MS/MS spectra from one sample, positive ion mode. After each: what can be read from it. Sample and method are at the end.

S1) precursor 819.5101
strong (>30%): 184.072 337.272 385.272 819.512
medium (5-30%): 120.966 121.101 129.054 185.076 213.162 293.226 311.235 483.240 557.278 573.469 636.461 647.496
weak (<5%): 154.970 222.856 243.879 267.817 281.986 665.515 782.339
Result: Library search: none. No formula scored well. By mass alone: 129.054 C6H9O3+, 121.101 C9H13+. tR 34.2 min.

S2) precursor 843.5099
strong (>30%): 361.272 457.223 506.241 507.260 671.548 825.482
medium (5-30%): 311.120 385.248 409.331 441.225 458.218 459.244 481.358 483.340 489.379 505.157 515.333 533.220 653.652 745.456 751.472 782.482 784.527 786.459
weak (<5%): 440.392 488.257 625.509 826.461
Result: Best ion formula, uncertain: C48H76O10P+. tR 34.4 min.

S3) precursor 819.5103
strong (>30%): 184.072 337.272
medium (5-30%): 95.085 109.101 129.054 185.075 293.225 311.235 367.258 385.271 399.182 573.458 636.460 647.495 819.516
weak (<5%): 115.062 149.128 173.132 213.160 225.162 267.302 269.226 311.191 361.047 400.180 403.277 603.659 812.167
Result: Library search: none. No formula scored well. By mass alone: 129.054 C6H9O3+, 109.101 C8H13+, 95.085 C7H11+. tR 33.1 min.

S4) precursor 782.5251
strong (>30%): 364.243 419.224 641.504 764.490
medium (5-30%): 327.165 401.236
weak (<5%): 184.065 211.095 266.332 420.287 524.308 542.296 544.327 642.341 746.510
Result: Best ion formula, uncertain: C43H77NO9P+. tR 34.3 min.

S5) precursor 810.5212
strong (>30%): 184.072 [C5H15NO4P+]
medium (5-30%): 95.085 [C7H11+] 109.101 [C8H13+] 198.973 341.305 483.184 509.202 810.530 [C44H77NO10P+ (precursor)]
weak (<5%): 109.895 115.015 121.100 [C9H13+] 130.083 259.838 313.275 341.079 358.028 394.270 413.771 438.514 450.251 535.587 556.184 602.567 654.257 674.377 760.231
Result: Likely the lipid PS 38:5 (C44H76NO10P, [M+H]+). tR 33.2 min.

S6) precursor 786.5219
strong (>30%): 184.072 [C5H15NO4P+]
medium (5-30%): 198.973 483.186 485.200
weak (<5%): 116.864 136.826 155.007 162.027 276.881 327.897 497.927 542.428 556.657 650.524 662.465 682.111
Result: Best ion formula, uncertain: C42H77NO10P+. tR 34.3 min.

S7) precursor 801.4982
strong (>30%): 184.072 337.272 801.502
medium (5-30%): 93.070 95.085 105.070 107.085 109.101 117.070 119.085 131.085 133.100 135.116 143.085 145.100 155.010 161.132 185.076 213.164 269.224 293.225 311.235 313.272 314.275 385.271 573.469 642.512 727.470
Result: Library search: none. No formula scored well. By mass alone: 161.132 C12H17+, 145.100 C11H13+, 143.085 C11H11+, 135.116 C10H15+, 133.100 C10H13+, 131.085 C10H11+, 119.085 C9H11+, 117.070 C9H9+, 109.101 C8H13+, 107.085 C8H11+, 105.070 C8H9+, 95.085 C7H11+, 93.070 C7H9+. tR 33.0 min.

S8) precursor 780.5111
strong (>30%): 91.054 [C7H7+] 131.085 [C10H11+] 184.072 [C5H15NO4P+] 266.282 [C18H36N+]
medium (5-30%): 93.069 [C7H9+] 95.085 [C7H11+] 105.069 [C8H9+] 107.085 [C8H11+] 117.069 [C9H9+] 119.085 [C9H11+] 121.101 [C9H13+] 124.999 [C2H6O4P+] 129.069 [C10H9+] 133.100 [C10H13+] 141.069 [C11H9+] 143.085 [C11H11+] 145.100 [C11H13+] 147.115 [C11H15+] 155.084 [C12H11+] 157.100 [C12H13+] 159.116 [C12H15+] 169.100 [C13H13+] 171.116 [C13H15+] 181.100 [C14H13+] 183.116 [C14H15+] 364.260 399.251 [C25H35O4+]
weak (<5%): 284.292 [C18H38NO+]
Result: Best ion formula, uncertain: C43H75NO9P+. tR 33.0 min.

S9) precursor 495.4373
strong (>30%): 95.085 [C7H11+] 109.101 [C8H13+] 183.173 [C12H23O+] 495.438 [C31H59O4+ (precursor)]
medium (5-30%): 97.101 [C7H13+] 123.116 [C9H15+] 137.132 [C10H17+] 165.163 [C12H21+] 239.235 [C16H31O+] 323.349
weak (<5%): 107.910 125.132 151.147 [C11H19+] 206.208 211.206 221.225 [C16H29+] 238.925 240.211 292.912 343.168 385.681 439.187
Result: Best ion formula, uncertain: C31H59O4+. tR 34.3 min.

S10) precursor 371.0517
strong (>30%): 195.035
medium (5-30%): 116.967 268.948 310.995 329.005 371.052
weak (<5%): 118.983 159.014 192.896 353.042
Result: Likely metal adduct ion. tR 33.3 min.

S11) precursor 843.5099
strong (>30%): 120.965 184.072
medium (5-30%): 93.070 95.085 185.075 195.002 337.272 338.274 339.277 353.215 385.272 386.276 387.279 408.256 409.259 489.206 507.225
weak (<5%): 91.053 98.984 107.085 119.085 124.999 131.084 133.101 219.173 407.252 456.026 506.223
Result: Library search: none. No formula scored well. By mass alone: 95.085 C7H11+, 93.070 C7H9+. tR 33.2 min.

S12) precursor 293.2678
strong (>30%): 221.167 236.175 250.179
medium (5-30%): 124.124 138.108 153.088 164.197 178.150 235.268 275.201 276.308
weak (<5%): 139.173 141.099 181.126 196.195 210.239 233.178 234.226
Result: The ion is C17H33N4+. This scan alone may not settle the call. Much of the strong signal is not assigned to this ion. tR 33.8 min.

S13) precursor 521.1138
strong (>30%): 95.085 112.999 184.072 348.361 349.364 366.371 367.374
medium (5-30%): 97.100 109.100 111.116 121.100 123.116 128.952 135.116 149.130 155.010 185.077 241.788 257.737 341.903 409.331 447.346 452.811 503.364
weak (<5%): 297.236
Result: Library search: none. No formula scored well. By mass alone: 135.116 C10H15+, 123.116 C9H15+, 121.100 C9H13+, 111.116 C8H15+, 109.100 C8H13+, 97.100 C7H13+, 95.085 C7H11+. tR 33.1 min.

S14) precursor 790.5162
strong (>30%): 277.178 [C17H25O3+] 617.474 [C38H65O6+]
medium (5-30%): 137.059 [C8H9O2+] 184.072 [C5H15NO4P+] 231.173 [C16H23O+] 249.183 [C16H25O2+] 649.499 [C39H69O7+]
weak (<5%): 203.178 295.188 [C17H27O4+] 320.220 [C19H30NO3+] 341.303 351.215 [C20H31O5+]
Result: Best ion formula, uncertain: C41H77NO11P+. Likely class: Glycerophospholipids. tR 33.2 min.

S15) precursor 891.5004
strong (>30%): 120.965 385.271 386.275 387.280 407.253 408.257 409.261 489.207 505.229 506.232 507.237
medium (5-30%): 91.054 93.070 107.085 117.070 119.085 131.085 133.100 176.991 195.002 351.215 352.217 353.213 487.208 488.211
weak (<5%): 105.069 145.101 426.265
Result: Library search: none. No formula scored well. By mass alone: 133.100 C10H13+, 131.085 C10H11+, 119.085 C9H11+, 117.070 C9H9+, 107.085 C8H11+, 93.070 C7H9+, 91.054 C7H7+. tR 33.5 min.

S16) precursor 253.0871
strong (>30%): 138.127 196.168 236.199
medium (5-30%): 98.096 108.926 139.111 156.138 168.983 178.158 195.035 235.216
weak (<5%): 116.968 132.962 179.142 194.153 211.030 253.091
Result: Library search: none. No formula scored well. tR 33.9 min.

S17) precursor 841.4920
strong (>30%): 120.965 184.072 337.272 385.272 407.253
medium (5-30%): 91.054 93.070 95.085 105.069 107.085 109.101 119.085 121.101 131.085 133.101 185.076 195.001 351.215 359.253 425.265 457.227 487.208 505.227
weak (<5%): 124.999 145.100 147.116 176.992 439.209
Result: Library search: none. No formula scored well. By mass alone: 133.101 C10H13+, 131.085 C10H11+, 121.101 C9H13+, 119.085 C9H11+, 109.101 C8H13+, 107.085 C8H11+, 105.069 C8H9+, 95.085 C7H11+, 93.070 C7H9+, 91.054 C7H7+. tR 33.5 min.

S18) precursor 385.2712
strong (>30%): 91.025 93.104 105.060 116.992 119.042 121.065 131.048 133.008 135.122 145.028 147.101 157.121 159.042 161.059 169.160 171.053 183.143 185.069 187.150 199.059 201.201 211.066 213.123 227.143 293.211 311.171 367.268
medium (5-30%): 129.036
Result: The ion is C25H37O3+. This scan alone may not settle the call. Much of the strong signal is not assigned to this ion. tR 33.8 min.

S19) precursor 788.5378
strong (>30%): 184.072 [C5H15NO4P+]
medium (5-30%): 120.966 148.003 195.003 198.974 435.184 461.198 479.204 527.202 571.467 [C37H63O4+] 647.503
weak (<5%): 125.000 [C2H6O4P+] 151.896 184.997 206.977 292.270 341.213 385.670 666.331 767.017 775.604
Result: Tentatively the lipid PS 36:2 (C42H78NO10P, [M+H]+). tR 34.0 min.

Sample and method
Sample origin: Mus musculus
Strain: C57BL/6J
Method: LC-MS/MS lipidomics, HSS T3 column, Velos Orbitrap, positive mode
Material: lung
Dataset: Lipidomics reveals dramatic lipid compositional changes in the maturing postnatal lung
